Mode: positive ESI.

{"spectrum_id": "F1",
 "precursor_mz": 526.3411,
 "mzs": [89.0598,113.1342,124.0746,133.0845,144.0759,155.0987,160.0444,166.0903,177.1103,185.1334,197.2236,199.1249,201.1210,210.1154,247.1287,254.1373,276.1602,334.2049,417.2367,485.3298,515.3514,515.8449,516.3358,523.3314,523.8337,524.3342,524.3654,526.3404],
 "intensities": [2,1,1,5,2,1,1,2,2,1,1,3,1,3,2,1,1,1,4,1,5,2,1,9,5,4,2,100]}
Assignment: Fragments with one fitting formula: 144.0759 C5H10N3O2+, 89.0598 C4H9O2+. Eluted at 6.9 min.

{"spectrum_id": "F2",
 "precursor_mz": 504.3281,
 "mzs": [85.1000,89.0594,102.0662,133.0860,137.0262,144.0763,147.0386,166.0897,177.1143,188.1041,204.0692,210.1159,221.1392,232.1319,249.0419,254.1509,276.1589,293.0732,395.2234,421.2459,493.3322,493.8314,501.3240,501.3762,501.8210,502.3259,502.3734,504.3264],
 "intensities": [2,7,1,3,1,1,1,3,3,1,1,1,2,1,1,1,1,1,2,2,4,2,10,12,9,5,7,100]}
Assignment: Fragments with one fitting formula: 144.0763 C5H10N3O2+, 133.0860 C6H13O3+, 89.0594 C4H9O2+. Eluted at 6.9 min.

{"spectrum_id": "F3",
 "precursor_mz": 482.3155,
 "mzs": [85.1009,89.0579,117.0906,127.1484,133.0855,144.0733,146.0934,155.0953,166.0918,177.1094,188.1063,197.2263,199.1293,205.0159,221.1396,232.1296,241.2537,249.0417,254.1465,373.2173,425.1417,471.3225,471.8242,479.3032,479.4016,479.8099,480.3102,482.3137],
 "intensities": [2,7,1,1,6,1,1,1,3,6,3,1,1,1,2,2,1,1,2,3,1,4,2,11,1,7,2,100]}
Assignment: Fragments with one fitting formula: 133.0855 C6H13O3+, 127.1484 C9H19+, 85.1009 C6H13+. Eluted at 6.9 min.

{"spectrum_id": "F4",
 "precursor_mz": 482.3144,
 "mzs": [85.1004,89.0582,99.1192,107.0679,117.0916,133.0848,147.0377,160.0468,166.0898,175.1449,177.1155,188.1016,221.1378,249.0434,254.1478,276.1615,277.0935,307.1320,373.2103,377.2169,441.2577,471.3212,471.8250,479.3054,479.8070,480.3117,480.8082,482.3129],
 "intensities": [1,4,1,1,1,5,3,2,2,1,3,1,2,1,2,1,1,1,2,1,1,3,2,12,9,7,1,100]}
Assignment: Fragments with one fitting formula: 117.0916 C6H13O2+, 85.1004 C6H13+. Eluted at 6.9 min.

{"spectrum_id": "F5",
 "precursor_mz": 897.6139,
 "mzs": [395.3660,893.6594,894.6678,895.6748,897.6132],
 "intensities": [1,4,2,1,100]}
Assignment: Tentative composition C44H90NaO16+. This ion alone may not settle the call. Eluted at 7.0 min.

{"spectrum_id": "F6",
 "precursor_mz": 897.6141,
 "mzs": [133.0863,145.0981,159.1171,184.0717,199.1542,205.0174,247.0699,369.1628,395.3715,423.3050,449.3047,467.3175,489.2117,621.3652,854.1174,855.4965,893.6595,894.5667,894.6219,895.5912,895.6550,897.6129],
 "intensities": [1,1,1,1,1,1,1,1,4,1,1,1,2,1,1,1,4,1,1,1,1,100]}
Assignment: Tentative composition C44H90NaO16+. This ion alone may not settle the call. Eluted at 7.0 min.

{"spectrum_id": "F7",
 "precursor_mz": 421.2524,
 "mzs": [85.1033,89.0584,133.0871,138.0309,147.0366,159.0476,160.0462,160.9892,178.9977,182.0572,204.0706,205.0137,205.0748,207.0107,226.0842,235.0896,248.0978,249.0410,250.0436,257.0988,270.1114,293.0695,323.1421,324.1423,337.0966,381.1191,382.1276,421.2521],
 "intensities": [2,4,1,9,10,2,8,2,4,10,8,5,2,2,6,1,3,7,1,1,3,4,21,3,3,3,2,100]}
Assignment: No annotation. Eluted at 7.0 min.

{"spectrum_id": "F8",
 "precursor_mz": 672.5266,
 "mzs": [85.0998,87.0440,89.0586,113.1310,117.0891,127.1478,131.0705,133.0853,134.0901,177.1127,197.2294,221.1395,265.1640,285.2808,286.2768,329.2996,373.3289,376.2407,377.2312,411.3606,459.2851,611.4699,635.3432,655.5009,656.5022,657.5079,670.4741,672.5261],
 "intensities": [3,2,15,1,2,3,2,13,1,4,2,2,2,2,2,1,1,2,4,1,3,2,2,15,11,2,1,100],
 "annotation": ["","C4H7O2+","C4H9O2+","","","C9H19+","C6H11O3+","C6H13O3+","","C8H17O4+","","","C12H25O6+","","","","","","","","","C32H67O10+ (C2H7NO lost)","","C34H71O11+ (NH3 lost)","","","","precursor"]}
Assignment: Tentative composition C34H74NO11+. This scan alone may not settle the call. Eluted at 7.0 min.
Ranked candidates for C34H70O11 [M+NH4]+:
CCCCCCCCCCCCCCOCCOCCOCCOCCOCCOCCOCCOCCOCCOCCO 0.15
something else 0.85

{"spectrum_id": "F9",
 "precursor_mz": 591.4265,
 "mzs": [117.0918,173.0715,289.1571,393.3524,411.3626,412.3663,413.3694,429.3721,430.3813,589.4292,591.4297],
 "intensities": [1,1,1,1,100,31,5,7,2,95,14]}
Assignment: Ion C35H59O7+, likely [M+H]+ of C35H58O7; structure open. Eluted at 7.1 min.

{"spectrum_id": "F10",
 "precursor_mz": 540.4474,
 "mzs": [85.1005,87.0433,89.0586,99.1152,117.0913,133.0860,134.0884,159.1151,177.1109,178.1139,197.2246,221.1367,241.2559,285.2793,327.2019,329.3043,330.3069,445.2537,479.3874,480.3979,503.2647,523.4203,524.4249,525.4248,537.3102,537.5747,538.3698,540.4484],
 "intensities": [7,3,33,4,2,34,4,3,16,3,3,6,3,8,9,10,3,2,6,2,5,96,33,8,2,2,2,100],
 "annotation": ["C6H13+","","","","","","","","","","","","","C18H37O2+","C14H31O8+","","","","","","","C28H59O8+ (NH3 lost)","","","","","","precursor"]}
Assignment: Tentative composition C28H62NO8+. This scan alone may not settle the call. Eluted at 7.1 min.
Ranked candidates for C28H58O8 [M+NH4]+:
CCCCCCCCCCCCCCOCCOCCOCCOCCOCCOCCOCCO 0.24
something else 0.76

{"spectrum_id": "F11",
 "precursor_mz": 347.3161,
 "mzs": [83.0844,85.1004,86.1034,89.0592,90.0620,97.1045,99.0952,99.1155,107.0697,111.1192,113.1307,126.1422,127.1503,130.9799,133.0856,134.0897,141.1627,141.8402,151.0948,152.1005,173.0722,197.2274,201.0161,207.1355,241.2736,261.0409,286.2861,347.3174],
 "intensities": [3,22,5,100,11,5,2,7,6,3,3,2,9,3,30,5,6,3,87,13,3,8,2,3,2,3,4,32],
 "annotation": ["","C6H13+","","","","","","","C4H11O3+","","","","","","","","C10H21+","","","","","","","","","","","precursor"]}
Assignment: Ion C20H43O4+, likely [M+H]+ of C20H42O4; structure open. This scan alone may not settle the call. Eluted at 7.2 min.
Ranked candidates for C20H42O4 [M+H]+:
2-[2-(2-tetradecoxyethoxy)ethoxy]ethanol, CCCCCCCCCCCCCCOCCOCCOCCO 0.35
1-[2-[2-(2-hexoxyethoxy)ethoxy]ethoxy]octane, CCCCCCCCOCCOCCOCCOCCCCCC 0.03
something else 0.62

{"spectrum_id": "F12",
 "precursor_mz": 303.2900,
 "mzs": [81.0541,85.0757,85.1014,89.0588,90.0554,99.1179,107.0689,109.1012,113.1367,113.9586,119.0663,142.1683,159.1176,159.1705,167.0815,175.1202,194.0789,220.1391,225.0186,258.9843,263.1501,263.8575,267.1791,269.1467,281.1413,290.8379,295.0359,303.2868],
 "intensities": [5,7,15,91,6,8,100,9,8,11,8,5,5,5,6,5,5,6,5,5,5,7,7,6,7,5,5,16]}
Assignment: Tentative composition C18H39O3+. This scan alone may not settle the call. Eluted at 7.2 min.

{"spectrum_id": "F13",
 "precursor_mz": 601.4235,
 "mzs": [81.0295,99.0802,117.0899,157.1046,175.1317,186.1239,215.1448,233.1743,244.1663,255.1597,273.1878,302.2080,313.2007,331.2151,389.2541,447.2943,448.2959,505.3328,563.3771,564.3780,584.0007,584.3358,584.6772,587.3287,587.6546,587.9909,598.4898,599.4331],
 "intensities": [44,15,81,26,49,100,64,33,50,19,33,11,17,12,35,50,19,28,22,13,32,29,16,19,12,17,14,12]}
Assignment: Fragments with one fitting formula: 99.0802 C6H11O+. Eluted at 7.3 min.

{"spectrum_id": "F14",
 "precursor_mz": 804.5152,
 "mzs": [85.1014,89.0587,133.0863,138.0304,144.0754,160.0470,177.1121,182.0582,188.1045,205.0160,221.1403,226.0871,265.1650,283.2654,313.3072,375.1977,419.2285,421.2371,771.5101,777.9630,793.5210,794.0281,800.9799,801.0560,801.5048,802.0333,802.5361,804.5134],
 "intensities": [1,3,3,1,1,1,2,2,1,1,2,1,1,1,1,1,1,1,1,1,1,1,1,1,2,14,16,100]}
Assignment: Fragments with one fitting formula: 133.0863 C6H13O3+, 85.1014 C6H13+. Eluted at 7.3 min.

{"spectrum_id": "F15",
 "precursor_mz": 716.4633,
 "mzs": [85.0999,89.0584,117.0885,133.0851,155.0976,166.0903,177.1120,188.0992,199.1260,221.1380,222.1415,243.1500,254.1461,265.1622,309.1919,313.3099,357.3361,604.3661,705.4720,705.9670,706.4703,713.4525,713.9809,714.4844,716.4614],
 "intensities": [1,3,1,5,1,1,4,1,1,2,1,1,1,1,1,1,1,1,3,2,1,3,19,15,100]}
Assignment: Tentative composition C34H70NO12S+. This scan alone may not settle the call. Eluted at 7.3 min.

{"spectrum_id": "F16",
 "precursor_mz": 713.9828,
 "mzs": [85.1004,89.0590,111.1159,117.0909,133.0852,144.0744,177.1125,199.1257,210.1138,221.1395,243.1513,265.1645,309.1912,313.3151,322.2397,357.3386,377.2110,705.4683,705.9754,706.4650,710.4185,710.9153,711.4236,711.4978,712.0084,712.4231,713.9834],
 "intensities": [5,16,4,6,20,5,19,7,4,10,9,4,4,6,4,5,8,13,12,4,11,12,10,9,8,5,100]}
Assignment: Fragments with one fitting formula: 117.0909 C6H13O2+, 111.1159 C8H15+, 89.0590 C4H9O2+, 85.1004 C6H13+. Eluted at 7.4 min.

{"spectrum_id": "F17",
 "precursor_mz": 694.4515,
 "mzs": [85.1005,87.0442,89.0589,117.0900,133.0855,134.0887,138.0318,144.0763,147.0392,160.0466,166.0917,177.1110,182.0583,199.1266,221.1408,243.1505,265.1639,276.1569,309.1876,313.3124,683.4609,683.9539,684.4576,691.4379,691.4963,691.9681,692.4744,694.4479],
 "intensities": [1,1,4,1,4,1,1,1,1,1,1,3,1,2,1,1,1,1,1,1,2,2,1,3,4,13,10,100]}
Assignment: Fragments with one fitting formula: 144.0763 C5H10N3O2+, 133.0855 C6H13O3+, 89.0589 C4H9O2+, 87.0442 C4H7O2+, 85.1005 C6H13+. Eluted at 7.4 min.

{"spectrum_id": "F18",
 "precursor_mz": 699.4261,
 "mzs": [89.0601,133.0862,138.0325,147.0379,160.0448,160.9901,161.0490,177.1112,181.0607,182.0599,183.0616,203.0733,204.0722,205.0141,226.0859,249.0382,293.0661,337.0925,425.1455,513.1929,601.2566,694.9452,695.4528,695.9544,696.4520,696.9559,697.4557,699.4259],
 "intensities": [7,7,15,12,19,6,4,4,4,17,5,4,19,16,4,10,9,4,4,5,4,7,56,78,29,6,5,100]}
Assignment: Fragments with one fitting formula: 133.0862 C6H13O3+, 89.0601 C4H9O2+. Eluted at 7.4 min.

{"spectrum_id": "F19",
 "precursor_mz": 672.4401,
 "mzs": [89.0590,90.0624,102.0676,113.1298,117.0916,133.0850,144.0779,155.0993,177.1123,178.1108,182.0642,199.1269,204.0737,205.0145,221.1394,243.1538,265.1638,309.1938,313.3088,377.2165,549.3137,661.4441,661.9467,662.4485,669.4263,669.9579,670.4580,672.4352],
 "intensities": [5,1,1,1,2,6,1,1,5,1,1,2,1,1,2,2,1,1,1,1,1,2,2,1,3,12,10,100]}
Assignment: Fragments with one fitting formula: 89.0590 C4H9O2+. Eluted at 7.4 min.
